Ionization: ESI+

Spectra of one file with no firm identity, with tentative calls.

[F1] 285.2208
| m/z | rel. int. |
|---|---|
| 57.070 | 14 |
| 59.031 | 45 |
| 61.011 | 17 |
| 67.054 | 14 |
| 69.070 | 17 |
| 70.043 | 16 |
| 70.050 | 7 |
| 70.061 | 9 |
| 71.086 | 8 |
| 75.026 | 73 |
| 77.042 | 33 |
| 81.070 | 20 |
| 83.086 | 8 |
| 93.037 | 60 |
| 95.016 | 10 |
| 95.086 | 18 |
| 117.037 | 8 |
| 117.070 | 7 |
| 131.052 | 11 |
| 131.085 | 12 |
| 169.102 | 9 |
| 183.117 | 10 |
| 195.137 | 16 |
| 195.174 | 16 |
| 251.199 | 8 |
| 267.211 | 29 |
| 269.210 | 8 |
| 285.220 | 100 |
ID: Neutral losses: H2O to 267.211. By mass alone: 169.102 C13H13+, 131.085 C10H11+, 117.070 C9H9+, 95.086 C7H11+, 83.086 C6H11+, 81.070 C6H9+, 71.086 C5H11+, 69.070 C5H9+, 67.054 C5H7+, 57.070 C4H9+. No formula scored well. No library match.

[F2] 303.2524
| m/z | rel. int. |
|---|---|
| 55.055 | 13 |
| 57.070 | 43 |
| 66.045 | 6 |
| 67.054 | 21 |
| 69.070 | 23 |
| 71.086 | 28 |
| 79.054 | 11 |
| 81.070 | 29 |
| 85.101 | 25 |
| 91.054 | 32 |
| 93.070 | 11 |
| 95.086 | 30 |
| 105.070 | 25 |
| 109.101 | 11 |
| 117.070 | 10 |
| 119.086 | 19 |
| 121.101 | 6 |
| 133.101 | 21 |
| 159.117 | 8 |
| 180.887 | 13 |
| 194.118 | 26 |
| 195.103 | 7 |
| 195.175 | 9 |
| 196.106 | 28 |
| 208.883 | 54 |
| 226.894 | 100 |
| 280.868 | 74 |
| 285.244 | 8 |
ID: Ion formula C17H35O4+; adduct and structure open. (p = 1.00).
Annotated peaks: m/z 55.055 C4H7+; m/z 57.070 C4H9+; m/z 67.054 C5H7+; m/z 69.070 C5H9+; m/z 71.086 C5H11+; m/z 79.054 C6H7+; m/z 81.070 C6H9+; m/z 85.101 C6H13+; m/z 91.054 C7H7+; m/z 93.070 C7H9+; m/z 95.086 C7H11+; m/z 105.070 C8H9+; m/z 109.101 C8H13+; m/z 117.070 C9H9+; m/z 119.086 C9H11+; m/z 121.101 C9H13+; m/z 133.101 C10H13+; m/z 159.117 C12H15+

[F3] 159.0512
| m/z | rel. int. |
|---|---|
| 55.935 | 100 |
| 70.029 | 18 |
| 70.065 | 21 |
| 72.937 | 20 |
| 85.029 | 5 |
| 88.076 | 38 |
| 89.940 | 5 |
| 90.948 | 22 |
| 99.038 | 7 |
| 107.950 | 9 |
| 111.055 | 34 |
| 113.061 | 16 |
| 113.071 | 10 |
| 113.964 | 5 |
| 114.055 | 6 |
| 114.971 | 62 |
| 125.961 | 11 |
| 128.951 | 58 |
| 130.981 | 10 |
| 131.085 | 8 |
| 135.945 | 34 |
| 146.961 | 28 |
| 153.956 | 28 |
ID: Ion formula probably C4H7N4O3+. The call may need more than this one scan. Much of the strong signal is not assigned to this ion.

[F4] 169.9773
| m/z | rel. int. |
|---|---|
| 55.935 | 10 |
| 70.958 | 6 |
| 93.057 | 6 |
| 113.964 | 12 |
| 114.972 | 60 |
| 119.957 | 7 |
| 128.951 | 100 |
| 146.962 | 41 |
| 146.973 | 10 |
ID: Reads as inorganic or metal-containing ion. (p = 0.80)

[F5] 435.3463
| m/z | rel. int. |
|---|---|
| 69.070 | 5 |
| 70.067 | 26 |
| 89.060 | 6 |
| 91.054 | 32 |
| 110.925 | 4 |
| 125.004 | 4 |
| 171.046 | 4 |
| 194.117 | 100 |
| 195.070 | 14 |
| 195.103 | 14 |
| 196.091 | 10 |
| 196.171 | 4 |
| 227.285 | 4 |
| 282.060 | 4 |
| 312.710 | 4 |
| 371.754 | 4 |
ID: By mass alone: 91.054 C7H7+, 89.060 C4H9O2+. Possible markers: 91.054 (benzyl or tropylium). No formula scored well. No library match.

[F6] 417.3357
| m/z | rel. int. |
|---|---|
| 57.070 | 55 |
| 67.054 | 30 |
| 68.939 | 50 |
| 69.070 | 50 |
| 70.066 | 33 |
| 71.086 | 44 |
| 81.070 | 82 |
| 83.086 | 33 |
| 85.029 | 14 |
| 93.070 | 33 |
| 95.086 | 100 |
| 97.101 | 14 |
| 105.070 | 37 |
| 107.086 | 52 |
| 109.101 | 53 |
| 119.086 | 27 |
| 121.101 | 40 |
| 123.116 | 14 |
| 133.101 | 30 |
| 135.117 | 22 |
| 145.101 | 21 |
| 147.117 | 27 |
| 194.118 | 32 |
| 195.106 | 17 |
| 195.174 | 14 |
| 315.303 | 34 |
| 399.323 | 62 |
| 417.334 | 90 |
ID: By mass alone: 147.117 C11H15+, 145.101 C11H13+, 135.117 C10H15+, 133.101 C10H13+, 123.116 C9H15+, 121.101 C9H13+, 119.086 C9H11+, 109.101 C8H13+, 107.086 C8H11+, 105.070 C8H9+, 97.101 C7H13+, 95.086 C7H11+, 93.070 C7H9+, 85.029 C4H5O2+, 83.086 C6H11+, 81.070 C6H9+, 71.086 C5H11+, 69.070 C5H9+, 67.054 C5H7+, 57.070 C4H9+. No formula scored well. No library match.

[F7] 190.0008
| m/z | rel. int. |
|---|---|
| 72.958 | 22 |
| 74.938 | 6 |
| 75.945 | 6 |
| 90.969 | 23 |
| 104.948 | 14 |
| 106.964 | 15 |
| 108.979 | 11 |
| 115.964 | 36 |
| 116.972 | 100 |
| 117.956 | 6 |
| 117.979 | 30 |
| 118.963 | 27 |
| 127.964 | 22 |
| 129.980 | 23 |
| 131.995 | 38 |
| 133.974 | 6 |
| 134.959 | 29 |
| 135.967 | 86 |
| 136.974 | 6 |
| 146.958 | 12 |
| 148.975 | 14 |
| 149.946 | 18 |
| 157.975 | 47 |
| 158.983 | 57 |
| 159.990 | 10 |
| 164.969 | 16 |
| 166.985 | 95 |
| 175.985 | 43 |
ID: Reads as inorganic or metal-containing ion. (p = 0.80)

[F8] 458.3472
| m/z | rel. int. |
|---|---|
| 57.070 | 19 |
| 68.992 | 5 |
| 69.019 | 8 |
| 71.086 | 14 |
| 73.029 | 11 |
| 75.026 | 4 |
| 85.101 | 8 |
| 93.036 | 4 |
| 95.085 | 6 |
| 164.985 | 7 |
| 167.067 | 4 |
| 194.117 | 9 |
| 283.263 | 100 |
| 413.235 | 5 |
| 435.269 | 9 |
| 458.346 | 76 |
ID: Tentative formulas, best first: C25H48NO6+ (score 0.52, explains 63%). Under C25H48NO6+: fragments: 283.263 C18H35O2+, 194.117 C11H16NO2+, 95.085 C7H11+, 85.101 C6H13+, 73.029 C3H5O2+, 71.086 C5H11+, 57.070 C4H9+. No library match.

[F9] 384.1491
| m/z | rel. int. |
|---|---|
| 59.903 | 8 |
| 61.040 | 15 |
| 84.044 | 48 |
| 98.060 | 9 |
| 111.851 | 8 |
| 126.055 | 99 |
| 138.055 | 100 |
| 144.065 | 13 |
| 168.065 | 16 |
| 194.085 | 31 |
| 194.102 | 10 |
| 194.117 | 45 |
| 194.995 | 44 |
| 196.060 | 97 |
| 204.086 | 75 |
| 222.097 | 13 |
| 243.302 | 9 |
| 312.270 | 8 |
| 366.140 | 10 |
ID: [M+H]+ of C14H25NO11; probably Glycan Lacto-N-biose, CC(=O)NC1C(O)OC(CO)C(O)C1OC1OC(CO)C(O)C(O)C1O or a near isomer. (p = 0.80).
Ranked candidates for C14H25NO11 [M+H]+: 36% Glycan Lacto-N-biose, CC(=O)NC1C(O)OC(CO)C(O)C1OC1OC(CO)C(O)C(O)C1O; 11% Gal.beta.1-4GlcNAc, CC(=O)NC1C(O)OC(CO)C(OC2OC(CO)C(O)C(O)C2O)C1O; 10% beta-Galp-(1->6)-GlcNAcp, CC(=O)NC1C(O)OC(COC2OC(CO)C(O)C(O)C2O)C(O)C1O; 7% GlcNAcbeta1-3Galbeta, CC(=O)NC1C(OC2C(O)C(O)OC(CO)C2O)OC(CO)C(O)C1O; 5% beta-GalNAc-(1->4)-Gal, CC(=O)NC1C(OC2C(CO)OC(O)C(O)C2O)OC(CO)C(O)C1O; 31% something else
Annotated peaks: m/z 84.044 C4H6NO+; m/z 98.060 C5H8NO+; m/z 126.055 C6H8NO2+; m/z 138.055 C7H8NO2+; m/z 144.065 C6H10NO3+; m/z 168.065 C8H10NO3+; m/z 194.102 C7H16NO5+; m/z 194.117 C11H16NO2+; m/z 196.060 C9H10NO4+; m/z 204.086 C8H14NO5+; m/z 222.097 C8H16NO6+; m/z 366.140 C14H24NO10+

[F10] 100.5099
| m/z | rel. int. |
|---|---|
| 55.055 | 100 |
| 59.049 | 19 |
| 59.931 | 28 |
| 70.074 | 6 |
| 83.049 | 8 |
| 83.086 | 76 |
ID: No formula scored well. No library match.

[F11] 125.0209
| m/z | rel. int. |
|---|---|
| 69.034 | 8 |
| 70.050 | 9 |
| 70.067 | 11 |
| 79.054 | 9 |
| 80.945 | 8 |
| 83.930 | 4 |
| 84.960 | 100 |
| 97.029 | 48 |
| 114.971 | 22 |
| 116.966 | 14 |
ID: By mass alone: 69.034 C4H5O+. No formula scored well. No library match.

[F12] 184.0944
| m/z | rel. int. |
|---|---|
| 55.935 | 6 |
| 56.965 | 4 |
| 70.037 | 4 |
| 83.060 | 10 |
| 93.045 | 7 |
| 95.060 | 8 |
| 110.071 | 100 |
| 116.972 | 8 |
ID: By mass alone: 110.071 C5H8N3+. Possible markers: 110.071 (histidine immonium). No formula scored well. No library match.

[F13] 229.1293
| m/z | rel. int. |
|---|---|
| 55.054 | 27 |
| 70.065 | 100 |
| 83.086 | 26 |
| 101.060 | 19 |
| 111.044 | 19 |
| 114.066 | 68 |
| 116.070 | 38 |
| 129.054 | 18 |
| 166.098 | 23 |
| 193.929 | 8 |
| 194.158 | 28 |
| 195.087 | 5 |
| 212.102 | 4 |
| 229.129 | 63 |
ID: [M+H]+ of C9H16N4O3, probably CC1NC(=NCCCC(N)C(=O)O)N=C1O. Likely class: Carboxylic acids and derivatives. (p = 0.83).
Ranked candidates for C9H16N4O3 [M+H]+: 83% CC1NC(=NCCCC(N)C(=O)O)N=C1O; 17% something else
Annotated peaks: m/z 55.054 C4H7+; m/z 70.065 C4H8N+; m/z 83.086 C6H11+; m/z 101.060 C5H9O2+; m/z 111.044 C6H7O2+; m/z 114.066 C4H8N3O+; m/z 116.070 C5H10NO2+; m/z 129.054 C6H9O3+; m/z 166.098 C8H12N3O+; m/z 195.087 C8H11N4O2+; m/z 212.102 C9H14N3O3+; m/z 229.129 C9H17N4O3+ precursor

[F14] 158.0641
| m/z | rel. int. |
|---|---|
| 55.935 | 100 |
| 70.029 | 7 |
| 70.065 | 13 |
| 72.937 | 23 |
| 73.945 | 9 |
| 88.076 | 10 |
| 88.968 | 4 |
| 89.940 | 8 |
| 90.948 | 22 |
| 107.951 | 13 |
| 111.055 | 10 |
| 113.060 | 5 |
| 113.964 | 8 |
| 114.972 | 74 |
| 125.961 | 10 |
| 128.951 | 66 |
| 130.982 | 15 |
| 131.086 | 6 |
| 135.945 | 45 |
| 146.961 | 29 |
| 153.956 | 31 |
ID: By mass alone: 70.065 C4H8N+, 70.029 C3H4NO+. No formula scored well. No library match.

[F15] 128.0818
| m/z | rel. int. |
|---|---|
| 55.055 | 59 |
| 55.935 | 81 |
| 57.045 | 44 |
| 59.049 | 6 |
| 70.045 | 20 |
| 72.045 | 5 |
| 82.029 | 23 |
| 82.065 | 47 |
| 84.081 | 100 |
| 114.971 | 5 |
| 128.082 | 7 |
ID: Ion C5H10N3O+, likely [M+H]+ of C5H9N3O; structure open.
